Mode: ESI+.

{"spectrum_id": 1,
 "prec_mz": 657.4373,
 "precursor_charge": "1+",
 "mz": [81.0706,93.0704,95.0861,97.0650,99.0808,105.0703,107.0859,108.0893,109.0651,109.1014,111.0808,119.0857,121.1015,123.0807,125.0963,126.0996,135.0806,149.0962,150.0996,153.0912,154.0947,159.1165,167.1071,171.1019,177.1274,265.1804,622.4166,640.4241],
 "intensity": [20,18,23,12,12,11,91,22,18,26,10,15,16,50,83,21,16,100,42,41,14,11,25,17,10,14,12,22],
 "annotation": ["C6H9+","C7H9+","C7H11+","C6H9O+","C6H11O+","C8H9+","C8H11+","","C7H9O+","C8H13+","C7H11O+","C9H11+","C9H13+","C8H11O+","C8H13O+","","C9H11O+","C10H13O+","","C9H13O2+","","C12H15+","C10H15O2+","C9H15O3+","C12H17O+","C16H25O3+","",""]}
Call: Tentatively C=CC=CCCC1OC2CCC3(C)OC4C(O)CC5(C)OC(CCC=C(C)C(C)=CC=O)C(C)CC5OC4CC3OC2CCC1(C)O or a related isomer (C39H60O8, [M+H]+). Observed at 15.5 min.
Ranked candidates for C39H60O8 [M+H]+: 0.15 C=CC=CCCC1OC2CCC3(C)OC4C(O)CC5(C)OC(CCC=C(C)C(C)=CC=O)C(C)CC5OC4CC3OC2CCC1(C)O; 0.10 C=CC=CCCC1CC(C)(O)CC2OC3CC4OC5CC(C)C(CCC=C(C)C(C)=CC=O)OC5(C)CC(O)C4OC3(C)CCC2O1; 0.75 something else

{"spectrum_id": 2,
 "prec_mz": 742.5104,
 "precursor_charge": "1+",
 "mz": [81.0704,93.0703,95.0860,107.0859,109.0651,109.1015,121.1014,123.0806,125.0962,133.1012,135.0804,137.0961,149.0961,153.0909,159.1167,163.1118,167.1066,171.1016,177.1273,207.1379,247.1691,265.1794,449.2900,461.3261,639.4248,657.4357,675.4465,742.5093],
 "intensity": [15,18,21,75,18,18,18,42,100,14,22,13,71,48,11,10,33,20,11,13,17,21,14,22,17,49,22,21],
 "annotation": ["C6H9+","C7H9+","C7H11+","C8H11+","C7H9O+","C8H13+","C9H13+","C8H11O+","C8H13O+","C10H13+","C9H11O+","C9H13O+","C10H13O+","C9H13O2+","C12H15+","C11H15O+","C10H15O2+","C9H15O3+","C12H17O+","C13H19O2+","C16H23O2+","C16H25O3+","C26H41O6+","C28H45O5+","C39H59O7+","C39H61O8+ (loss of CH11NO3)","C39H63O9+ (loss of CH9NO2)","precursor"]}
Call: [M+NH4]+ of C40H68O11; best candidate, uncertain: Nigericin, COC1CC(CC2CCC(C)C(C(C)C(=O)O)O2)OC2(OC(C)(C3CCC(C)(C4OC(C5OC(O)(CO)C(C)CC5C)CC4C)O3)CC2C)C1C. Observed at 15.6 min.
Ranked candidates for C40H68O11 [M+NH4]+: 0.53 Nigericin, COC1CC(CC2CCC(C)C(C(C)C(=O)O)O2)OC2(OC(C)(C3CCC(C)(C4OC(C5OC(O)(CO)C(C)CC5C)CC4C)O3)CC2C)C1C; 0.12 Abierixin, COC1CC(CC(O)CCC(C)C=C(C)C(=O)O)OC2(OC(C)(C3CCC(C)(C4OC(C5OC(O)(CO)C(C)CC5C)CC4C)O3)CC2C)C1C; 0.04 CC1CC(C)C(O)(CO)OC1C1CC(C)C(C2(C)CCC(C3(C)CC(C)C4(OC(CC5CCC(C)C(C(C)C(=O)O)O5)CC(CO)C4C)O3)O2)O1; 0.31 something else

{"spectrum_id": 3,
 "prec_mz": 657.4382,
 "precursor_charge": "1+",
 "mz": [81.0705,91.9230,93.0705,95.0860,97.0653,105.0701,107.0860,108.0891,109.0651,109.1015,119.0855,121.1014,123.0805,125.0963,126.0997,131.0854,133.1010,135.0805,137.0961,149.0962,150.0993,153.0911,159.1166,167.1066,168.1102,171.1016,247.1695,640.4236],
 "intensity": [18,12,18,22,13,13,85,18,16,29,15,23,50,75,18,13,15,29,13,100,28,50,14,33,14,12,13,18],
 "annotation": ["C6H9+","","C7H9+","C7H11+","C6H9O+","C8H9+","C8H11+","","C7H9O+","C8H13+","C9H11+","C9H13+","C8H11O+","C8H13O+","","C10H11+","C10H13+","C9H11O+","C9H13O+","C10H13O+","","C9H13O2+","C12H15+","C10H15O2+","","C9H15O3+","C16H23O2+",""]}
Call: Tentatively C=CC=CCCC1OC2CCC3(C)OC4C(O)CC5(C)OC(CCC=C(C)C(C)=CC=O)C(C)CC5OC4CC3OC2CCC1(C)O or a related isomer (C39H60O8, [M+H]+). Observed at 15.5 min.
Ranked candidates for C39H60O8 [M+H]+: 0.15 C=CC=CCCC1OC2CCC3(C)OC4C(O)CC5(C)OC(CCC=C(C)C(C)=CC=O)C(C)CC5OC4CC3OC2CCC1(C)O; 0.10 C=CC=CCCC1CC(C)(O)CC2OC3CC4OC5CC(C)C(CCC=C(C)C(C)=CC=O)OC5(C)CC(O)C4OC3(C)CCC2O1; 0.75 something else

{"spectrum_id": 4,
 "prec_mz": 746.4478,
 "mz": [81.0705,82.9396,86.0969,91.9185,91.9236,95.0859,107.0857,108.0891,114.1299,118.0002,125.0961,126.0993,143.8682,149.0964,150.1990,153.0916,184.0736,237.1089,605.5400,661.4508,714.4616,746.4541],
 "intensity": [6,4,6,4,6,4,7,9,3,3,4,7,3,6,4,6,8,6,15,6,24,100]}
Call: Fragments with one fitting formula: 153.0916 C9H13O2+, 149.0964 C10H13O+, 125.0961 C8H13O+, 107.0857 C8H11+, 95.0859 C7H11+, 86.0969 C5H12N+. No confident formula. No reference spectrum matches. Observed at 15.5 min.

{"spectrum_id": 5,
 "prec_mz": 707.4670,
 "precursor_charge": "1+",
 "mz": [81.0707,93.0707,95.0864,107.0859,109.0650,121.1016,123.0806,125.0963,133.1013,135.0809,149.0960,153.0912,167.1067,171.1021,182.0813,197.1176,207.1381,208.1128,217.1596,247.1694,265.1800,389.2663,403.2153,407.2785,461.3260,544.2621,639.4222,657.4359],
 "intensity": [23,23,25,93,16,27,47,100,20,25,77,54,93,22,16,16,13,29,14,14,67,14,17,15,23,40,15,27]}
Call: Fragments with one fitting formula: 171.1021 C9H15O3+, 153.0912 C9H13O2+, 149.0960 C10H13O+, 135.0809 C9H11O+, 133.1013 C10H13+, 125.0963 C8H13O+, 123.0806 C8H11O+, 121.1016 C9H13+, 109.0650 C7H9O+, 107.0859 C8H11+. No confident formula. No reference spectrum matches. Observed at 15.5 min.

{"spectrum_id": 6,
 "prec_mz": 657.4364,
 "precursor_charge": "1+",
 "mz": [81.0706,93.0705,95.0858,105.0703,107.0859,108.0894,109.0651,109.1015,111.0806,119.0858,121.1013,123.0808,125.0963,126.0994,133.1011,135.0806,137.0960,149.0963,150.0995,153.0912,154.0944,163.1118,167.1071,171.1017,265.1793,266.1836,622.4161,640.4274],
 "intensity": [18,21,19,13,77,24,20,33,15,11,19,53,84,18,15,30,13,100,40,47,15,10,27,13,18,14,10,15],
 "annotation": ["C6H9+","C7H9+","C7H11+","C8H9+","C8H11+","","C7H9O+","C8H13+","C7H11O+","C9H11+","C9H13+","C8H11O+","C8H13O+","","C10H13+","C9H11O+","C9H13O+","C10H13O+","","C9H13O2+","","C11H15O+","C10H15O2+","C9H15O3+","C16H25O3+","","",""]}
Call: Tentatively C=CC=CCCC1OC2CCC3(C)OC4C(O)CC5(C)OC(CCC=C(C)C(C)=CC=O)C(C)CC5OC4CC3OC2CCC1(C)O or a related isomer (C39H60O8, [M+H]+). Observed at 15.4 min.
Ranked candidates for C39H60O8 [M+H]+: 0.15 C=CC=CCCC1OC2CCC3(C)OC4C(O)CC5(C)OC(CCC=C(C)C(C)=CC=O)C(C)CC5OC4CC3OC2CCC1(C)O; 0.10 C=CC=CCCC1CC(C)(O)CC2OC3CC4OC5CC(C)C(CCC=C(C)C(C)=CC=O)OC5(C)CC(O)C4OC3(C)CCC2O1; 0.75 something else

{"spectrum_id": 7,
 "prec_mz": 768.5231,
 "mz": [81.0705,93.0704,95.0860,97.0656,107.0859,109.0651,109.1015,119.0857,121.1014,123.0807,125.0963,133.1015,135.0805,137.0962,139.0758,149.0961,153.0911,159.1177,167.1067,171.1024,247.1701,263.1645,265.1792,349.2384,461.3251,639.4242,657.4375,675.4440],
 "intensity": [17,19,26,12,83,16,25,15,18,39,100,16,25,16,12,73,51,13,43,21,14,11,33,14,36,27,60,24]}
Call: Fragments with one fitting formula: 149.0961 C10H13O+, 139.0758 C8H11O2+, 137.0962 C9H13O+, 135.0805 C9H11O+, 133.1015 C10H13+, 125.0963 C8H13O+, 123.0807 C8H11O+, 121.1014 C9H13+, 119.0857 C9H11+, 109.1015 C8H13+, 109.0651 C7H9O+, 107.0859 C8H11+, 95.0860 C7H11+, 93.0704 C7H9+, 81.0705 C6H9+. No confident formula. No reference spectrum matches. Observed at 15.4 min.

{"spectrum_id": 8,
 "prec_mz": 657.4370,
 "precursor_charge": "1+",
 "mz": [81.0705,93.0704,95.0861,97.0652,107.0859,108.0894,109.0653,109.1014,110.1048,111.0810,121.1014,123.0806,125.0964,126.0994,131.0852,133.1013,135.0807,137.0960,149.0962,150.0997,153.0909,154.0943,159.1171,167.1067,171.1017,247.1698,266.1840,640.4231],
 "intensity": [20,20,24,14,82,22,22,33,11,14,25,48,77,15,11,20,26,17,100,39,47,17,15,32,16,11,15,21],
 "annotation": ["C6H9+","C7H9+","C7H11+","C6H9O+","C8H11+","","C7H9O+","C8H13+","","C7H11O+","C9H13+","C8H11O+","C8H13O+","","C10H11+","C10H13+","C9H11O+","C9H13O+","C10H13O+","","C9H13O2+","","C12H15+","C10H15O2+","C9H15O3+","C16H23O2+","",""]}
Call: Tentatively C=CC=CCCC1OC2CCC3(C)OC4C(O)CC5(C)OC(CCC=C(C)C(C)=CC=O)C(C)CC5OC4CC3OC2CCC1(C)O or a related isomer (C39H60O8, [M+H]+). Observed at 15.5 min.
Ranked candidates for C39H60O8 [M+H]+: 0.15 C=CC=CCCC1OC2CCC3(C)OC4C(O)CC5(C)OC(CCC=C(C)C(C)=CC=O)C(C)CC5OC4CC3OC2CCC1(C)O; 0.10 C=CC=CCCC1CC(C)(O)CC2OC3CC4OC5CC(C)C(CCC=C(C)C(C)=CC=O)OC5(C)CC(O)C4OC3(C)CCC2O1; 0.75 something else

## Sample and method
Instrument: Q Exactive
Run type: medium control
Extract: ethyl acetate
Medium: modified MYM agar
Title: Streptomyces scabiei 87.22 MYMm/YMSm/OBA positive and negative ionization mode
